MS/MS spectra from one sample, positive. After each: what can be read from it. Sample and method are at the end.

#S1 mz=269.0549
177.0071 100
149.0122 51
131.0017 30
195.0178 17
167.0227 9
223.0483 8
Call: Reads as metal adduct ion. Estimated probability 0.77. Retention time: 0.4 min.

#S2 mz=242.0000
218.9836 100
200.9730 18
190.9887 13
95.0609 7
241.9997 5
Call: Reads as inorganic or metal-containing ion. Estimated probability 0.80. Retention time: 0.6 min.

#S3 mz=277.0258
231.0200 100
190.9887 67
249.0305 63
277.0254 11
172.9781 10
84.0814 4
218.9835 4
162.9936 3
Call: Mass differences fit CO to 249.0305, CH2O2 to 231.0200. Ranked ion formulas (unconfirmed): C9H11Cl2N4O2+ (score 0.08, explains 74%). Retention time: 0.6 min.

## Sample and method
Organism or sample type: Pseudomonas sp.
MS platform: Q-Exactive
Sample metadata: strain: SBMP6
Title: Non-targted MS/MS Natural Product Screening of Pseudomonas strains
Tags: Natural Product Discovery, Pseudomonas, MS/MS
